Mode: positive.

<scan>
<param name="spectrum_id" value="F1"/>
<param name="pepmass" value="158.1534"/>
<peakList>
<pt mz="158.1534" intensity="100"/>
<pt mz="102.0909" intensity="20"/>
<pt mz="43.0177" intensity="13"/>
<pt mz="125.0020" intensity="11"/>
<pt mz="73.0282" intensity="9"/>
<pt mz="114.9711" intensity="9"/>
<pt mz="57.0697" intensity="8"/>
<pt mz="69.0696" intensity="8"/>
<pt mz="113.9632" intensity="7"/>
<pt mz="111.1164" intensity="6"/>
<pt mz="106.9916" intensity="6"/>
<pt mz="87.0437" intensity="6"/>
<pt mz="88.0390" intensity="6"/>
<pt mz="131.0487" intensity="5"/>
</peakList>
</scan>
Ion formula C9H20NO+; adduct and structure open. tR 9.0 min.

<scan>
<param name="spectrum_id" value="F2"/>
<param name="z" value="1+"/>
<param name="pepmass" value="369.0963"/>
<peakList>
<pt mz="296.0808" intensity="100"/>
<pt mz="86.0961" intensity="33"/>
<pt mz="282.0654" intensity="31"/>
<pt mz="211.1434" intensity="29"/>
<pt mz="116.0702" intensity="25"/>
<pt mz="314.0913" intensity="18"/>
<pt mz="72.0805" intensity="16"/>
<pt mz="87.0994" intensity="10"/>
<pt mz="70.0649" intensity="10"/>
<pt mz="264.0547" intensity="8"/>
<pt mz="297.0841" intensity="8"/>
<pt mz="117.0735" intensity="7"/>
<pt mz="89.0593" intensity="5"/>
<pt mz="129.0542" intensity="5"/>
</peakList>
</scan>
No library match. Formula: undetermined. Fragments with one fitting formula: 116.0702 C5H10NO2+, 89.0593 C4H9O2+, 86.0961 C5H12N+, 72.0805 C4H10N+, 70.0649 C4H8N+. Possible markers: 86.0961 (leucine or isoleucine immonium). tR 8.8 min.

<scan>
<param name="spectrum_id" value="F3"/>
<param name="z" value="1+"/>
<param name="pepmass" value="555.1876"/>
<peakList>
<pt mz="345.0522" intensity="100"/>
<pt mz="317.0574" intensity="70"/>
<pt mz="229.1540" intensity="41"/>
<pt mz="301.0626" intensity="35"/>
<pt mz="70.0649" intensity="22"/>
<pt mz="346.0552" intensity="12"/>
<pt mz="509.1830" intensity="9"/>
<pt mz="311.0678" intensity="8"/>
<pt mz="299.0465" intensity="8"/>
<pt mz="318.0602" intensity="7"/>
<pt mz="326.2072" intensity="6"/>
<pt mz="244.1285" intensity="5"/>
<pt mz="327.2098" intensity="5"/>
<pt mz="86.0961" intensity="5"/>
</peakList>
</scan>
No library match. Formula: undetermined. Fragments with one fitting formula: 86.0961 C5H12N+, 70.0649 C4H8N+. Possible markers: 70.0649 (proline immonium). tR 8.7 min.

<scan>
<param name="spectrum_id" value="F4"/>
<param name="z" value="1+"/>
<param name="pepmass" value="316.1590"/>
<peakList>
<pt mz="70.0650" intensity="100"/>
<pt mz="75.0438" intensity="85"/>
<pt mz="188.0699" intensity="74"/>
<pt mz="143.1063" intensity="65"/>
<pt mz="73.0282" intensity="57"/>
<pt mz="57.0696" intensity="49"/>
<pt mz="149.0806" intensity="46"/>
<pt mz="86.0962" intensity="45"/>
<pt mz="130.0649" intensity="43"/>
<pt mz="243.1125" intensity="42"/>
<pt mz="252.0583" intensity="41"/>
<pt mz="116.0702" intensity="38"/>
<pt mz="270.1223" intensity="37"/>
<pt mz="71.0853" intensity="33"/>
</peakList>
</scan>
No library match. Formula: undetermined. Fragments with one fitting formula: 149.0806 C6H13O4+, 143.1063 C8H15O2+, 130.0649 C9H8N+, 116.0702 C5H10NO2+, 86.0962 C5H12N+, 75.0438 C3H7O2+, 73.0282 C3H5O2+, 71.0853 C5H11+, 70.0650 C4H8N+, 57.0696 C4H9+. Possible markers: 130.0649 (indole methylene), 86.0962 (leucine or isoleucine immonium), 70.0650 (proline immonium). tR 9.1 min.

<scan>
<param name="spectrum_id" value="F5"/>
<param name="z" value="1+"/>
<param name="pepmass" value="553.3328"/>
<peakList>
<pt mz="244.1285" intensity="100" ann="C10H18N3O4+"/>
<pt mz="229.1539" intensity="99" ann="C11H21N2O3+"/>
<pt mz="326.2065" intensity="91" ann="C16H28N3O4+"/>
<pt mz="70.0649" intensity="84" ann="C4H8N+"/>
<pt mz="211.1433" intensity="42" ann="C11H19N2O2+"/>
<pt mz="86.0961" intensity="29" ann="C5H12N+"/>
<pt mz="89.0594" intensity="27"/>
<pt mz="212.1022" intensity="25" ann="C9H14N3O3+"/>
<pt mz="183.1486" intensity="22" ann="C10H19N2O+"/>
<pt mz="325.1861" intensity="20" ann="C15H25N4O4+"/>
<pt mz="440.2481" intensity="19" ann="C20H34N5O6+ loss of C6H11NO"/>
<pt mz="553.3333" intensity="17" ann="C26H45N6O7+ (precursor)"/>
<pt mz="72.0806" intensity="15" ann="C4H10N+"/>
<pt mz="200.1383" intensity="14" ann="C9H18N3O2+"/>
</peakList>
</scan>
Tentatively CCC(C)C(NC(=O)C(N)CC(N)=O)C(=O)N1CCCC1C(=O)N1CCCC1C(=O)NC(CC(C)C)C(=O)O or a related isomer (C26H44N6O7, [M+H]+). Class: Polypeptides. Estimated probability 0.52. tR 9.0 min.

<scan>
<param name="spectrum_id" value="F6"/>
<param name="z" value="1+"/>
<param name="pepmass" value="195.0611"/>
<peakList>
<pt mz="89.0593" intensity="100"/>
<pt mz="45.0333" intensity="73" ann="C2H5O+ loss of C4H10N2S2"/>
<pt mz="46.0650" intensity="26" ann="C2H8N+ loss of C4H7NOS2"/>
<pt mz="133.0854" intensity="24"/>
<pt mz="106.9979" intensity="16" ann="C3H7S2+ loss of C3H8N2O"/>
<pt mz="147.0582" intensity="13" ann="C5H11N2OS+ loss of CH4S"/>
<pt mz="195.0617" intensity="9" ann="C6H15N2OS2+ (precursor)"/>
<pt mz="113.9632" intensity="7"/>
<pt mz="59.0490" intensity="6" ann="C3H7O+ loss of C3H8N2S2"/>
<pt mz="124.0245" intensity="6" ann="C3H10NS2+ loss of C3H5NO"/>
<pt mz="154.0732" intensity="5"/>
<pt mz="135.1164" intensity="5"/>
<pt mz="118.0316" intensity="5" ann="C4H8NOS+ loss of C2H7NS"/>
<pt mz="73.0281" intensity="5"/>
</peakList>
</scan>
Tentative composition C6H15N2OS2+. This spectrum alone may not be enough to confirm it. Estimated probability 0.73. tR 8.8 min.
Chance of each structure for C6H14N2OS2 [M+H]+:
  CSSCCNC(=O)CCN (in silico) 14%
  something else 86%

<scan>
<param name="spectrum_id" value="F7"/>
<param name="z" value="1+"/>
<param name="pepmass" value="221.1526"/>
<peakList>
<pt mz="221.1528" intensity="100" ann="C14H21O2+ (precursor)"/>
<pt mz="144.9816" intensity="75"/>
<pt mz="87.0437" intensity="64" ann="C4H7O2+ loss of C10H14"/>
<pt mz="193.1580" intensity="64" ann="C13H21O+ loss of CO"/>
<pt mz="59.0489" intensity="57" ann="C3H7O+ loss of C11H14O"/>
<pt mz="57.0697" intensity="56" ann="C4H9+ loss of C10H12O2"/>
<pt mz="111.0800" intensity="55" ann="C7H11O+ loss of C7H10O"/>
<pt mz="175.1475" intensity="49" ann="C13H19+ loss of CH2O2"/>
<pt mz="203.1786" intensity="38"/>
<pt mz="165.0904" intensity="37" ann="C10H13O2+ loss of C4H8"/>
<pt mz="137.0955" intensity="35" ann="C9H13O+ loss of C5H8O"/>
<pt mz="133.1006" intensity="33" ann="C10H13+ loss of C4H8O2"/>
<pt mz="121.0643" intensity="31" ann="C8H9O+ loss of C6H12O"/>
<pt mz="109.1006" intensity="30" ann="C8H13+ loss of C6H8O2"/>
</peakList>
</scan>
Ion formula C14H21O2+; adduct and structure open. Estimated probability 1.00. tR 8.8 min.

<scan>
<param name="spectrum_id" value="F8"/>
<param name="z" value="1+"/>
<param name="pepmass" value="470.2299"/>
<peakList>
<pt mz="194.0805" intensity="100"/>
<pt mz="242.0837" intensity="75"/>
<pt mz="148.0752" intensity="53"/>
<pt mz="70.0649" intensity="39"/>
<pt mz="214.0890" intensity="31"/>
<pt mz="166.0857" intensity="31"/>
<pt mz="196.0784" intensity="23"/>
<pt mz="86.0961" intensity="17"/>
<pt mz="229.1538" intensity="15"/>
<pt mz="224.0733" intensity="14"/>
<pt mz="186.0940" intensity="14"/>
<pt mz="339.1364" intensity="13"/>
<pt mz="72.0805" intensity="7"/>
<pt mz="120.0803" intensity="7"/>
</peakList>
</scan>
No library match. Ranked ion formulas (unconfirmed): C22H36N3O6S+ 0.49. Fragments with one fitting formula: 166.0857 C9H12NO2+, 120.0803 C8H10N+, 86.0961 C5H12N+, 72.0805 C4H10N+, 70.0649 C4H8N+. Possible markers: 86.0961 (leucine or isoleucine immonium), 70.0649 (proline immonium). tR 9.0 min.

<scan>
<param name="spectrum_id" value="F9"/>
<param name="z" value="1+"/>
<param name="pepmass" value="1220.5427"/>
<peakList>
<pt mz="217.1329" intensity="100" ann="C13H17N2O+"/>
<pt mz="340.1315" intensity="97"/>
<pt mz="245.1277" intensity="80"/>
<pt mz="360.1907" intensity="67"/>
<pt mz="459.2046" intensity="43"/>
<pt mz="487.1994" intensity="23"/>
<pt mz="341.1345" intensity="7"/>
<pt mz="361.1942" intensity="6"/>
<pt mz="263.1383" intensity="6"/>
<pt mz="218.1364" intensity="6"/>
<pt mz="460.2076" intensity="6"/>
<pt mz="246.1312" intensity="5"/>
<pt mz="312.1369" intensity="5"/>
<pt mz="602.2624" intensity="4"/>
</peakList>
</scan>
Ion C58H82N11O14S2+, likely [2M+NH4]+ of C29H39N5O7S; structure open. Another ion of the same compound would help confirm this. Estimated probability 0.84. tR 9.2 min.

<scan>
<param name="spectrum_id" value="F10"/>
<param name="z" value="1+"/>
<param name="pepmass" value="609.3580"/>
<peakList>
<pt mz="351.2014" intensity="100" ann="C17H27N4O4+"/>
<pt mz="70.0649" intensity="37" ann="C4H8N+"/>
<pt mz="266.1128" intensity="33" ann="C12H16N3O4+"/>
<pt mz="379.1964" intensity="25" ann="C18H27N4O5+"/>
<pt mz="183.1485" intensity="18" ann="C10H19N2O+"/>
<pt mz="89.0593" intensity="16"/>
<pt mz="72.0805" intensity="14" ann="C4H10N+"/>
<pt mz="352.2047" intensity="10"/>
<pt mz="133.0854" intensity="9"/>
<pt mz="86.0961" intensity="8" ann="C5H12N+"/>
<pt mz="211.1433" intensity="8" ann="C11H19N2O2+"/>
<pt mz="229.1539" intensity="8" ann="C11H21N2O3+"/>
<pt mz="215.1383" intensity="6" ann="C10H19N2O3+"/>
<pt mz="73.0281" intensity="5" ann="C3H5O2+"/>
</peakList>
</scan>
Tentative composition C29H49N6O8+. Estimated probability 0.82. tR 8.9 min.

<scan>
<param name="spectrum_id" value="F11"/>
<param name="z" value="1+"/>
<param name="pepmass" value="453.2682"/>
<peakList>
<pt mz="229.1539" intensity="100" ann="C11H21N2O3+"/>
<pt mz="70.0649" intensity="41" ann="C4H8N+"/>
<pt mz="197.1279" intensity="7" ann="C10H17N2O2+"/>
<pt mz="230.1577" intensity="6"/>
<pt mz="72.0805" intensity="6" ann="C4H10N+"/>
<pt mz="381.6589" intensity="5"/>
<pt mz="435.3311" intensity="5"/>
<pt mz="86.0961" intensity="4" ann="C5H12N+"/>
<pt mz="211.1434" intensity="4"/>
<pt mz="340.1413" intensity="4"/>
<pt mz="183.1487" intensity="3"/>
<pt mz="404.6611" intensity="3"/>
<pt mz="239.1378" intensity="3"/>
<pt mz="116.0700" intensity="3"/>
</peakList>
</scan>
Ion C22H37N4O6+, likely [M+H]+ of C22H36N4O6; structure open. Estimated probability 0.83. tR 8.9 min.

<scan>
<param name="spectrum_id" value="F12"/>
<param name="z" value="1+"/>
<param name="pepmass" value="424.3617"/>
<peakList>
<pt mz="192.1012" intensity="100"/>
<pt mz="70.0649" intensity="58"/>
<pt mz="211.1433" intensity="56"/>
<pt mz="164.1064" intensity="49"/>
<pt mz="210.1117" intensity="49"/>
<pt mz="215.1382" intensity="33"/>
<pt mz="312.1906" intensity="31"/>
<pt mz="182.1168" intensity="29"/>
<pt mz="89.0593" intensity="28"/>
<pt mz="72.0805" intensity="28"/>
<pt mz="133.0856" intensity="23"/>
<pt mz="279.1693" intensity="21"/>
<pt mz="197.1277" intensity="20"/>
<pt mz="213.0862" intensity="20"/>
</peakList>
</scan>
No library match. Formula: undetermined. Fragments with one fitting formula: 164.1064 C10H14NO+, 133.0856 C6H13O3+, 89.0593 C4H9O2+, 72.0805 C4H10N+, 70.0649 C4H8N+. Possible markers: 133.0856 (polyethylene glycol unit), 89.0593 (polyethylene glycol unit), 70.0649 (proline immonium). tR 9.0 min.

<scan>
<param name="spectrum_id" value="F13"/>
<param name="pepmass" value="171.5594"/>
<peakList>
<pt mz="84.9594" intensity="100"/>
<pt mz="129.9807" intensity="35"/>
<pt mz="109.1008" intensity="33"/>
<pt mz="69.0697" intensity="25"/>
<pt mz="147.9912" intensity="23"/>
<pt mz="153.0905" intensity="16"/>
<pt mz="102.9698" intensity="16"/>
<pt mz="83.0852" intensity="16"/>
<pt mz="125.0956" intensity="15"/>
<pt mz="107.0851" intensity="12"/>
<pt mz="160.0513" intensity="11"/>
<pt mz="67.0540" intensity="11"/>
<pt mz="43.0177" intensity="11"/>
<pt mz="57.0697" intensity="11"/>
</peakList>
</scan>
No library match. Formula: undetermined. tR 8.7 min.

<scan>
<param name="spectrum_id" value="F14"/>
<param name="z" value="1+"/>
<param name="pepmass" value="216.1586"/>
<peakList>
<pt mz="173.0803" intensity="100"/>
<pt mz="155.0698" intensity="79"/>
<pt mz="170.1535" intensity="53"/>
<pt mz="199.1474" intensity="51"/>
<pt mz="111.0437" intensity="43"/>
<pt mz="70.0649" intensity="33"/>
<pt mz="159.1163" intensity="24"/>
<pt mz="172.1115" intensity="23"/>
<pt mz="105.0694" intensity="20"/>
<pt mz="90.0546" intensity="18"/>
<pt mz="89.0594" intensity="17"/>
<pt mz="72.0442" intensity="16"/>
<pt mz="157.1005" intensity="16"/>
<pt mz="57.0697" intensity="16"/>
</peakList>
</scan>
Ion C11H22NO3+, likely [M+H]+ of C11H21NO3; structure open. Much of the strong signal is not assigned to this ion. tR 9.0 min.

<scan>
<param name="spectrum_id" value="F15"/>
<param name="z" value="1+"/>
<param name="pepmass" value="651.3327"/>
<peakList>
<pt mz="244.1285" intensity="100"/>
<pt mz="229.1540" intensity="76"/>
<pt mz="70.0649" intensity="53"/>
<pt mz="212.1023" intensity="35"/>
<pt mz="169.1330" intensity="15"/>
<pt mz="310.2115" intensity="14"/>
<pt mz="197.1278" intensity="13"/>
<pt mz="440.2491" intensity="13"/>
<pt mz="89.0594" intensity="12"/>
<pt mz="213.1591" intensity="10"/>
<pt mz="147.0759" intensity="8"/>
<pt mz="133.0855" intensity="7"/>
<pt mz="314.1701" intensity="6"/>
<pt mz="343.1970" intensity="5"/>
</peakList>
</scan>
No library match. Formula: undetermined. Fragments with one fitting formula: 169.1330 C9H17N2O+, 147.0759 C5H11N2O3+, 133.0855 C6H13O3+, 89.0594 C4H9O2+, 70.0649 C4H8N+. Possible markers: 70.0649 (proline immonium). tR 9.1 min.

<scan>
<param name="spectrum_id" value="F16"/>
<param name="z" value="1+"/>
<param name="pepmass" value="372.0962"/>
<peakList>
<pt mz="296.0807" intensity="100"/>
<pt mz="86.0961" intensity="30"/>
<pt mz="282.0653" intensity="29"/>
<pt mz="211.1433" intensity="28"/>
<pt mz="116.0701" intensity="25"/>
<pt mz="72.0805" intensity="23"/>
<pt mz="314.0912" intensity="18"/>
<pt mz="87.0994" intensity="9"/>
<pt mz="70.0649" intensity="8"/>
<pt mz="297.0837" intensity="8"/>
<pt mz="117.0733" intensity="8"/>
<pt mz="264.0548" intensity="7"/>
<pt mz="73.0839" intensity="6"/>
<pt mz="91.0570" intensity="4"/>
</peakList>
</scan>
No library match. Ranked ion formulas (unconfirmed): C21H14N3O4+ 0.28. Fragments with one fitting formula: 116.0701 C5H10NO2+, 86.0961 C5H12N+, 72.0805 C4H10N+, 70.0649 C4H8N+. Possible markers: 86.0961 (leucine or isoleucine immonium). tR 8.9 min.

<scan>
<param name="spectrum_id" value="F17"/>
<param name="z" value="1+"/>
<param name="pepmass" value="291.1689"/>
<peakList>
<pt mz="178.0857" intensity="100" ann="C10H12NO2+ loss of C6H11NO"/>
<pt mz="89.0594" intensity="54"/>
<pt mz="86.0961" intensity="26" ann="C5H12N+"/>
<pt mz="57.0697" intensity="19" ann="C4H9+"/>
<pt mz="71.0853" intensity="19" ann="C5H11+"/>
<pt mz="85.1009" intensity="17" ann="C6H13+"/>
<pt mz="107.0699" intensity="13" ann="C4H11O3+ loss of C12H12N2"/>
<pt mz="245.1276" intensity="13" ann="C14H17N2O2+ loss of C2H6O"/>
<pt mz="245.1396" intensity="7"/>
<pt mz="151.0960" intensity="7"/>
<pt mz="179.0893" intensity="7"/>
<pt mz="133.0855" intensity="6"/>
<pt mz="246.1304" intensity="4"/>
<pt mz="178.0605" intensity="3"/>
</peakList>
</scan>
Ion C16H23N2O3+, likely [M+H]+ of C16H22N2O3; structure open. Estimated probability 0.87. tR 8.8 min.

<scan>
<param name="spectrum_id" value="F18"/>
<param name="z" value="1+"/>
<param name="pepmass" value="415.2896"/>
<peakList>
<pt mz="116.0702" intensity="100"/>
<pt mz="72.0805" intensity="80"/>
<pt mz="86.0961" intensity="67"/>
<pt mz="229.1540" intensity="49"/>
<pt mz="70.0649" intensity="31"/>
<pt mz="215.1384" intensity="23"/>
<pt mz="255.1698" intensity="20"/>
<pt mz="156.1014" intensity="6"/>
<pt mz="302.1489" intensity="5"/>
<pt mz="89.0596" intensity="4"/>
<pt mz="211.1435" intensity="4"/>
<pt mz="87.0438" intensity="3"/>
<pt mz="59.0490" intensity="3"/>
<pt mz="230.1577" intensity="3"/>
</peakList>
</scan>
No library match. Ranked ion formulas (unconfirmed): C20H39N4O5+ 0.61. Top candidate: [M+H]+ of C20H38N4O5. Assuming C20H39N4O5+: fragment formulas: 255.1698 C13H23N2O3+, 229.1540 C11H21N2O3+, 215.1384 C10H19N2O3+, 156.1014 C8H14NO2+, 116.0702 C5H10NO2+, 86.0961 C5H12N+, 72.0805 C4H10N+, 70.0649 C4H8N+. tR 9.0 min.

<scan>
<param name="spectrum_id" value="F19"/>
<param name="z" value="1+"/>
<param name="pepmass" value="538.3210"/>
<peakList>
<pt mz="215.1382" intensity="100" ann="C10H19N2O3+"/>
<pt mz="70.0648" intensity="39" ann="C4H8N+"/>
<pt mz="329.0796" intensity="36"/>
<pt mz="86.0960" intensity="25" ann="C5H12N+"/>
<pt mz="253.9977" intensity="12"/>
<pt mz="301.0848" intensity="12"/>
<pt mz="72.0805" intensity="7" ann="C4H10N+"/>
<pt mz="211.1435" intensity="7" ann="C11H19N2O2+"/>
<pt mz="229.1538" intensity="6" ann="C11H21N2O3+"/>
<pt mz="477.2083" intensity="6"/>
<pt mz="216.1415" intensity="6"/>
<pt mz="282.0652" intensity="6"/>
<pt mz="478.2141" intensity="5"/>
<pt mz="116.0701" intensity="5" ann="C5H10NO2+"/>
</peakList>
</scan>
Ion C26H44N5O7+, likely [M+H]+ of C26H43N5O7; structure open. Estimated probability 0.90. tR 8.9 min.

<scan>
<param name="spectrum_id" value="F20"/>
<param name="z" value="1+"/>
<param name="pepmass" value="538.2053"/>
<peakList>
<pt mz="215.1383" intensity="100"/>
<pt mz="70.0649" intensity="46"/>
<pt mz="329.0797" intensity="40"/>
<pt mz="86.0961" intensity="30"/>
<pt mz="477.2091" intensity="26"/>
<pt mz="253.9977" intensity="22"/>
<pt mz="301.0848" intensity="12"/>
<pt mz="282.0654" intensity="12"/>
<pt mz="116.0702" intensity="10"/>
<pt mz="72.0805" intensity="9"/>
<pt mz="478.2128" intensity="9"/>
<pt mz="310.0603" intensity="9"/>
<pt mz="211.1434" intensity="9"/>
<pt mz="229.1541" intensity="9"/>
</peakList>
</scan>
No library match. Formula: undetermined. Fragments with one fitting formula: 116.0702 C5H10NO2+, 86.0961 C5H12N+, 72.0805 C4H10N+, 70.0649 C4H8N+. Possible markers: 86.0961 (leucine or isoleucine immonium), 70.0649 (proline immonium). tR 8.9 min.

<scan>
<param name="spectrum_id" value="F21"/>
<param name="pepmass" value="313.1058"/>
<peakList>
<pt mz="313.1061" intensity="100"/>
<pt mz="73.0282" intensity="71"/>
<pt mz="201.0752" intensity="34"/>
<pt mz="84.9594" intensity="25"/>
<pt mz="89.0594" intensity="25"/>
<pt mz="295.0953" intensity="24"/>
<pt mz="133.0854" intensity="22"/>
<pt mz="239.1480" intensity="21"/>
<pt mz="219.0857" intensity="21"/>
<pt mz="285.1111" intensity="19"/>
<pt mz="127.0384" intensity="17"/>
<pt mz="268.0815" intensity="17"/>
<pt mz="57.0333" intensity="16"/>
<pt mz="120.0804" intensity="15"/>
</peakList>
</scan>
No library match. Formula: undetermined. Neutral losses: H2O to 295.0953, CO to 285.1111. Fragments with one fitting formula: 133.0854 C6H13O3+, 127.0384 C6H7O3+, 120.0804 C8H10N+, 89.0594 C4H9O2+, 73.0282 C3H5O2+, 57.0333 C3H5O+. Possible markers: 133.0854 (polyethylene glycol unit), 120.0804 (phenylalanine immonium), 89.0594 (polyethylene glycol unit). tR 8.8 min.

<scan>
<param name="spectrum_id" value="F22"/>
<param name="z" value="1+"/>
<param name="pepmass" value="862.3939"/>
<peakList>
<pt mz="263.1383" intensity="100" ann="C14H19N2O3+"/>
<pt mz="326.1701" intensity="56" ann="C15H24N3O5+"/>
<pt mz="169.1330" intensity="47" ann="C9H17N2O+"/>
<pt mz="372.1543" intensity="44"/>
<pt mz="244.1284" intensity="35" ann="C10H18N3O4+"/>
<pt mz="197.1277" intensity="29" ann="C10H17N2O2+"/>
<pt mz="443.2274" intensity="20" ann="C23H31N4O5+"/>
<pt mz="166.0856" intensity="17" ann="C9H12NO2+"/>
<pt mz="471.2226" intensity="10" ann="C24H31N4O6+"/>
<pt mz="264.1418" intensity="8"/>
<pt mz="298.1758" intensity="8"/>
<pt mz="229.1544" intensity="7" ann="C11H21N2O3+"/>
<pt mz="120.0803" intensity="7" ann="C8H10N+"/>
<pt mz="310.1753" intensity="6" ann="C15H24N3O4+"/>
</peakList>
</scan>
Ion C43H56N7O12+, likely [M+H]+ of C43H55N7O12; structure open. Estimated probability 0.76. tR 9.1 min.

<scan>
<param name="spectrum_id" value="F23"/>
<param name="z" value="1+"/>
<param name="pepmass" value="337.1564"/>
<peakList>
<pt mz="337.1569" intensity="100" ann="C17H25N2O3S+ (precursor)"/>
<pt mz="89.0593" intensity="82"/>
<pt mz="160.1115" intensity="69" ann="C11H14N+ loss of C6H11NO3S"/>
<pt mz="87.0437" intensity="60" ann="C4H7O2+"/>
<pt mz="313.1061" intensity="53"/>
<pt mz="151.0959" intensity="43"/>
<pt mz="190.0889" intensity="41" ann="C8H16NO2S+ loss of C9H9NO"/>
<pt mz="57.0697" intensity="27" ann="C4H9+"/>
<pt mz="59.0489" intensity="25" ann="C3H7O+"/>
<pt mz="314.1096" intensity="23"/>
<pt mz="133.0855" intensity="23"/>
<pt mz="71.0852" intensity="20" ann="C5H11+"/>
<pt mz="85.1008" intensity="18" ann="C6H13+"/>
<pt mz="295.0951" intensity="18"/>
</peakList>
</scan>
Ion C17H25N2O3S+, likely [M+H]+ of C17H24N2O3S; structure open. Estimated probability 0.75. tR 8.9 min.

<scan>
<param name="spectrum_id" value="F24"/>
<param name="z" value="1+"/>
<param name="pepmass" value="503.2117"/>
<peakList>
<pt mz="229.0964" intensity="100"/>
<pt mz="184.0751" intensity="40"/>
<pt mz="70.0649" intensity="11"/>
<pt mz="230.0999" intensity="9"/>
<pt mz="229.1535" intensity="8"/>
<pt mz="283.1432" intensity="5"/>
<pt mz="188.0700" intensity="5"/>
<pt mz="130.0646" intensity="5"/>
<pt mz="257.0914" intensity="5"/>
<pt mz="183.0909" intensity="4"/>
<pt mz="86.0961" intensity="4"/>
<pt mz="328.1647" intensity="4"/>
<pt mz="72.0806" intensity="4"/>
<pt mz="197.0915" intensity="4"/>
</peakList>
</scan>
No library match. Ranked ion formulas (unconfirmed): C24H31N4O8+ 0.33. Fragments with one fitting formula: 70.0649 C4H8N+. tR 8.7 min.

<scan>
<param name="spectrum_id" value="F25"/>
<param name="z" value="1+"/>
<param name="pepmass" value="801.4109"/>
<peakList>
<pt mz="344.1806" intensity="100" ann="C15H26N3O6+"/>
<pt mz="227.1020" intensity="40" ann="C10H15N2O4+"/>
<pt mz="217.1329" intensity="26" ann="C13H17N2O+"/>
<pt mz="314.2065" intensity="18" ann="C15H28N3O4+"/>
<pt mz="245.1278" intensity="16" ann="C14H17N2O2+"/>
<pt mz="588.3011" intensity="10" ann="C29H42N5O8+"/>
<pt mz="345.1838" intensity="9"/>
<pt mz="491.2491" intensity="9"/>
<pt mz="229.1540" intensity="8" ann="C11H21N2O3+"/>
<pt mz="214.1180" intensity="7" ann="C9H16N3O3+"/>
<pt mz="199.1071" intensity="7" ann="C9H15N2O3+"/>
<pt mz="311.1708" intensity="6"/>
<pt mz="229.1180" intensity="6"/>
<pt mz="659.3362" intensity="5" ann="C32H47N6O9+ loss of C6H10N2O2"/>
</peakList>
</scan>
Ion C38H57N8O11+, likely [M+H]+ of C38H56N8O11; structure open. Estimated probability 0.90. tR 9.1 min.
Chance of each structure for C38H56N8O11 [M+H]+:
  CC(N)C(=O)NC(C)C(=O)NC(C)C(=O)N1CCCC1C(=O)NC(Cc1ccccc1)C(=O)N1CCCC1C(=O)NC(CCC(=O)O)C(=O)NC(C(=O)O)C(C)C (in silico) 10%
  something else 90%

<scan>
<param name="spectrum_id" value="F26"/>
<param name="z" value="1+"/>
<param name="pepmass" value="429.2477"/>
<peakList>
<pt mz="298.1752" intensity="100" ann="C14H24N3O4+ loss of C9H9N"/>
<pt mz="316.1646" intensity="46" ann="C17H22N3O3+ loss of C6H11NO"/>
<pt mz="227.1537" intensity="40" ann="C15H19N2+"/>
<pt mz="70.0649" intensity="35" ann="C4H8N+"/>
<pt mz="86.0961" intensity="18" ann="C5H12N+"/>
<pt mz="72.0805" intensity="14" ann="C4H10N+"/>
<pt mz="158.0832" intensity="13" ann="C10H10N2+•"/>
<pt mz="171.0911" intensity="12" ann="C11H11N2+"/>
<pt mz="299.1785" intensity="10"/>
<pt mz="312.1695" intensity="10" ann="C18H22N3O2+ loss of C5H11NO2"/>
<pt mz="229.1539" intensity="9" ann="C11H21N2O3+"/>
<pt mz="429.2474" intensity="8" ann="C23H33N4O4+ (precursor)"/>
<pt mz="359.0275" intensity="7"/>
<pt mz="284.1750" intensity="6" ann="C17H22N3O+ loss of C6H11NO3"/>
</peakList>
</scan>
Tentative composition C23H33N4O4+. Estimated probability 0.64. tR 9.1 min.

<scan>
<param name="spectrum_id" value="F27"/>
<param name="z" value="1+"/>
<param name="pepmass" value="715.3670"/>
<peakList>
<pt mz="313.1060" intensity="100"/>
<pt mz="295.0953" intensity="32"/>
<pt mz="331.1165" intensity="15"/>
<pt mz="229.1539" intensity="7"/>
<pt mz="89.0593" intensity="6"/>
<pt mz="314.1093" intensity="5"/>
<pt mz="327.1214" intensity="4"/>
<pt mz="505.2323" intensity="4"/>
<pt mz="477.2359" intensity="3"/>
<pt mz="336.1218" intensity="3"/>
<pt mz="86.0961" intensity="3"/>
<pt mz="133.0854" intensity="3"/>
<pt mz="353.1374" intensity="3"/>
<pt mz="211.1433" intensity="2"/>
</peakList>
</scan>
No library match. Ranked ion formulas (unconfirmed): C40H51N4O8+ 0.11. Fragments with one fitting formula: 89.0593 C4H9O2+. tR 8.9 min.

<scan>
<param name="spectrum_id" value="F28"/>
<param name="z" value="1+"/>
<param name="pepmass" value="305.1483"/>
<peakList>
<pt mz="116.0702" intensity="100" ann="C5H10NO2+ loss of C11H11NO2"/>
<pt mz="162.0909" intensity="19" ann="C10H12NO+ loss of C6H9NO3"/>
<pt mz="120.0804" intensity="12" ann="C8H10N+ loss of C8H11NO4"/>
<pt mz="70.0649" intensity="10" ann="C4H8N+"/>
<pt mz="89.0594" intensity="10"/>
<pt mz="57.0697" intensity="7" ann="C4H9+"/>
<pt mz="71.0853" intensity="5" ann="C5H11+"/>
<pt mz="111.1165" intensity="5" ann="C8H15+ loss of C8H6N2O4"/>
<pt mz="85.1009" intensity="5" ann="C6H13+"/>
<pt mz="199.1685" intensity="4"/>
<pt mz="117.0734" intensity="3"/>
<pt mz="151.0961" intensity="3"/>
<pt mz="87.0437" intensity="2"/>
</peakList>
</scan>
Likely CC(=O)NC(Cc1ccccc1)C(=O)N1CCCC1C(=O)O or a close isomer (C16H20N2O4, [M+H]+). Class: Carboxylic acids and derivatives. Estimated probability 0.73. tR 9.1 min.
Chance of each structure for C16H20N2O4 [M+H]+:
  CC(=O)NC(Cc1ccccc1)C(=O)N1CCCC1C(=O)O 73%
  something else 27%

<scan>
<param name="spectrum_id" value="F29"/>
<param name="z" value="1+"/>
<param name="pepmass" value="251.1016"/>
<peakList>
<pt mz="59.0489" intensity="100" ann="C3H7O+ loss of C9H8N2O3"/>
<pt mz="146.0596" intensity="42" ann="C9H8NO+ loss of C3H7NO3"/>
<pt mz="174.0543" intensity="30" ann="C10H8NO2+ loss of C2H7NO2"/>
<pt mz="158.0442" intensity="24" ann="C6H8NO4+ loss of C6H7N"/>
<pt mz="94.0647" intensity="23" ann="C6H8N+ loss of C6H7NO4"/>
<pt mz="192.0649" intensity="22" ann="C10H10NO3+ loss of C2H5NO"/>
<pt mz="88.0389" intensity="20" ann="C3H6NO2+ loss of C9H9NO2"/>
<pt mz="130.0494" intensity="17" ann="C5H8NO3+ loss of C7H7NO"/>
<pt mz="117.0905" intensity="16"/>
<pt mz="73.0282" intensity="14" ann="C3H5O2+ loss of C9H10N2O2"/>
<pt mz="99.0800" intensity="12" ann="C6H11O+ loss of C6H4N2O3"/>
<pt mz="73.0645" intensity="11" ann="C4H9O+ loss of C8H6N2O3"/>
<pt mz="233.1530" intensity="10"/>
<pt mz="57.0333" intensity="9" ann="C3H5O+ loss of C9H10N2O3"/>
</peakList>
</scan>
[M+H]+ of C12H14N2O4; best candidate, uncertain: 2-acetamido-4-(2-aminophenyl)-4-oxobutanoic acid, CC(=O)NC(CC(=O)c1ccccc1N)C(=O)O. Estimated probability 0.69. tR 8.9 min.
Chance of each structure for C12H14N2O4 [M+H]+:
  2-acetamido-4-(2-aminophenyl)-4-oxobutanoic acid, CC(=O)NC(CC(=O)c1ccccc1N)C(=O)O 69%
  something else 31%

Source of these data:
Organism: Archangium primigenium
Instrument: Orbitrap Fusion
Sample metadata: method: Orbitrap Fusion
Dataset: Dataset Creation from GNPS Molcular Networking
Tags: Archangium
